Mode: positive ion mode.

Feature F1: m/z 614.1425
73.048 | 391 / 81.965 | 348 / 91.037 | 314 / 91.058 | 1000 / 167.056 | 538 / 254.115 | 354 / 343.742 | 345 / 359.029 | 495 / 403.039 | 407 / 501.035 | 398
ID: Likely siloxane background ion. A better scan would help confirm this. It comes off at 2.1 min.

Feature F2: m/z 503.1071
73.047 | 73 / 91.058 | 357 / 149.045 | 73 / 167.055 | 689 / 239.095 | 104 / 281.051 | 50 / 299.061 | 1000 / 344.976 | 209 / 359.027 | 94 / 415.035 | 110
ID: Likely siloxane background ion. It comes off at 2.1 min.

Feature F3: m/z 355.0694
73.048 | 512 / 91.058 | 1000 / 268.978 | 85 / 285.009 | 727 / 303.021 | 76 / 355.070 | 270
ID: Likely siloxane background ion. It comes off at 2.2 min.

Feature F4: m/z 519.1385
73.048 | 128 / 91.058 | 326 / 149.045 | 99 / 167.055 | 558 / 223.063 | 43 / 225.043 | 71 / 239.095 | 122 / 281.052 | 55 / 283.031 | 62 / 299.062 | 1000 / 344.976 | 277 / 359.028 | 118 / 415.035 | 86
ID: Likely siloxane background ion. It comes off at 2.2 min.

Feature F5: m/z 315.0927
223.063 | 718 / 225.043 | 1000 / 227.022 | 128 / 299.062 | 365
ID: Likely siloxane background ion. It comes off at 2.2 min.

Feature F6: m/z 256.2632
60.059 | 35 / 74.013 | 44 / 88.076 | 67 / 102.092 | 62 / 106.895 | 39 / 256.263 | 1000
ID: Likely formula C16H33NO ([M+H]+, ion C16H34NO+). It comes off at 2.2 min.
Structure candidates for C16H33NO [M+H]+, most likely first: Palmitamide, CCCCCCCCCCCCCCCC(N)=O, p=0.37; N-tetradecylacetamide, CCCCCCCCCCCCCCNC(C)=O, p=0.08; N-(12-methyltridecyl)acetamide, CC(=O)NCCCCCCCCCCCC(C)C, p=0.07; none of these, p=0.48
Peaks: 88.076 C4H10NO+ (C12H24 lost); 102.092 C5H12NO+ (C11H22 lost); 256.263 C16H34NO+ (precursor)

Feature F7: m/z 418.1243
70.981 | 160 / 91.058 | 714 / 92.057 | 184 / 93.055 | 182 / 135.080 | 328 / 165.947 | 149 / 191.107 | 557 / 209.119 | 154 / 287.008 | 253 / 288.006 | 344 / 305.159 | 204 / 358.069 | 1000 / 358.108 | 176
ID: Tentative formulas, best first: C21H25NO4PS+ (69% of fragment height). Under C21H25NO4PS+: assigned ions: 358.069 C18H17NO3PS+, 135.080 C9H11O+, 91.058 C4H11S+. It comes off at 2.2 min.

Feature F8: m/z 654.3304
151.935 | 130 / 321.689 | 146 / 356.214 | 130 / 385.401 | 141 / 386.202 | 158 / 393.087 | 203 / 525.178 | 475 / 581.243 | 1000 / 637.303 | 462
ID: Tentative composition C23H49N7NaO13+. Another ion of the same compound would help confirm this. It comes off at 2.2 min.
Peaks: 356.214 C12H30N5O7+; 525.178 C15H30N6NaO13+ (C8H19N lost); 581.243 C19H38N6NaO13+ (C4H11N lost); 637.303 C23H46N6NaO13+ (NH3 lost)

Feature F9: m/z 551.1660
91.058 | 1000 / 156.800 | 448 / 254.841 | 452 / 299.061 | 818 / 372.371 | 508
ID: Likely siloxane background ion. A better scan would help confirm this. It comes off at 2.2 min.

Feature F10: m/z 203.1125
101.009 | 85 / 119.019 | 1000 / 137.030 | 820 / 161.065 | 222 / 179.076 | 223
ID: Probably not a sample metabolite as such: magnesium adduct ion, MgC8H19O4+. It comes off at 2.2 min.

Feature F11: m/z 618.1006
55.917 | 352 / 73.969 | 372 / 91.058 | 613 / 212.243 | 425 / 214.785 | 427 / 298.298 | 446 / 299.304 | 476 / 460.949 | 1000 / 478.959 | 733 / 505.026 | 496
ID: Likely inorganic or metal-containing ion. A better scan would help confirm this. It comes off at 2.3 min.

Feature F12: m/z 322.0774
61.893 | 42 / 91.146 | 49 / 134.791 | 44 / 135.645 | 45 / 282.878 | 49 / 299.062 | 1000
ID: Likely siloxane background ion. A better scan would help confirm this. It comes off at 2.3 min.

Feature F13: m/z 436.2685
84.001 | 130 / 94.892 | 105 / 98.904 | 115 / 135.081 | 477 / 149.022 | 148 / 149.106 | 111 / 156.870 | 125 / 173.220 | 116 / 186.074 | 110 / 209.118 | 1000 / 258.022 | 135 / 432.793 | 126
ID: [M+NH4]+ of C24H34O6, probably CC(C)OCC(O)COc1ccc(C(C)(C)c2ccc(OCC(O)CO)cc2)cc1. Class: Benzene and substituted derivatives. A better scan would help confirm this. It comes off at 2.3 min.
Structure candidates for C24H34O6 [M+NH4]+, most likely first: CC(C)OCC(O)COc1ccc(C(C)(C)c2ccc(OCC(O)CO)cc2)cc1, p=0.73; none of these, p=0.27
Peaks: 135.081 C9H11O+; 209.118 C12H17O3+

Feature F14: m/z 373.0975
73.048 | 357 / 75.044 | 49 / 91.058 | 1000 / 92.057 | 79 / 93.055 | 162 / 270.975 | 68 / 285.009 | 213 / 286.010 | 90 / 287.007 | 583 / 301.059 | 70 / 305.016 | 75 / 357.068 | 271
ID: Likely siloxane background ion. It comes off at 2.3 min.

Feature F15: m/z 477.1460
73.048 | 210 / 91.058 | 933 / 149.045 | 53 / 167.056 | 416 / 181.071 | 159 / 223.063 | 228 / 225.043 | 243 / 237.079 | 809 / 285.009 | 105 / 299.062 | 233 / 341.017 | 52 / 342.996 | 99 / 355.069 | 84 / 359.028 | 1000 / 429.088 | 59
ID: Likely siloxane background ion. It comes off at 2.3 min.

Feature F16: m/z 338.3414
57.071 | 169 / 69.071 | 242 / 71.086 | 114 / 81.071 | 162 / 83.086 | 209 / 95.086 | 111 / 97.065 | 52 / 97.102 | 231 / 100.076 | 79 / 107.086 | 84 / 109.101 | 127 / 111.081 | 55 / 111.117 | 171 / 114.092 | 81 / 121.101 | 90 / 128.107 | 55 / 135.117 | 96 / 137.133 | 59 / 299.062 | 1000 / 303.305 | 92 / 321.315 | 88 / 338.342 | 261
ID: Ion formula C22H44NO+; adduct and structure open. Class: Fatty Acyls. It comes off at 2.3 min.
Peaks: 57.071 C4H9+; 69.071 C5H9+; 71.086 C5H11+; 81.071 C6H9+; 83.086 C6H11+; 95.086 C7H11+; 97.065 C6H9O+; 97.102 C7H13+; 100.076 C5H10NO+; 107.086 C8H11+; 109.101 C8H13+; 111.081 C7H11O+; 111.117 C8H15+; 114.092 C6H12NO+; 121.101 C9H13+; 128.107 C7H14NO+; 135.117 C10H15+; 137.133 C10H17+; 303.305 C22H39+ (H2O + NH3 lost); 321.315 C22H41O+ (NH3 lost); 338.342 C22H44NO+ (precursor)

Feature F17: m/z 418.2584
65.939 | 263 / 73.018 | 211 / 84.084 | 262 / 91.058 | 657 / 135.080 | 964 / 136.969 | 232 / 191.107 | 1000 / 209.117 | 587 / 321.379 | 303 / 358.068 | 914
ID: Ion formula C24H36NO5+; adduct and structure open. A better scan would help confirm this. Some main peaks are unassigned, so the spectrum may be mixed. It comes off at 2.3 min.

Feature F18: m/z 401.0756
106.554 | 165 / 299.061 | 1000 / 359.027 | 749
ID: Likely siloxane background ion. It comes off at 2.3 min.

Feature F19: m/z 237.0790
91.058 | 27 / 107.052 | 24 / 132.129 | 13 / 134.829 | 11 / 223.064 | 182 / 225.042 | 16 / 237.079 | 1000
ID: Likely siloxane background ion. It comes off at 2.3 min.

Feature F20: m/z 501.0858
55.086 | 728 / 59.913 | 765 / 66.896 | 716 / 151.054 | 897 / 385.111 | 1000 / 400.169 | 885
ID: Tentative composition C23H21F3KN2O3S+. Another ion of the same compound would help confirm this. Some main peaks are unassigned, so the spectrum may be mixed. It comes off at 2.3 min.

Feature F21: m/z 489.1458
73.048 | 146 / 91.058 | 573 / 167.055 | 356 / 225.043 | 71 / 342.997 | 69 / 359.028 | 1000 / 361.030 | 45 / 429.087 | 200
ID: Likely siloxane background ion. It comes off at 2.3 min.

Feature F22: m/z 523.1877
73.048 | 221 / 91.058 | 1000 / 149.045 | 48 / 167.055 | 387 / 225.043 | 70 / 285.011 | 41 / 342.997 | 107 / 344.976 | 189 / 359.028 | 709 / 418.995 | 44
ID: Likely siloxane background ion. It comes off at 2.3 min.

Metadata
Organism: Homo sapiens
Instrument: Thermo Scientific Q Exactive Orbitrap
Run details: treatment: intracerebroventricular transplantation of allogeneic neural stem cells; time: 12 months after transplantation; material: cerebrospinal fluid; method: lipidomics positive mode; clinical group: secondary progressive multiple sclerosis; time group: FU12
Data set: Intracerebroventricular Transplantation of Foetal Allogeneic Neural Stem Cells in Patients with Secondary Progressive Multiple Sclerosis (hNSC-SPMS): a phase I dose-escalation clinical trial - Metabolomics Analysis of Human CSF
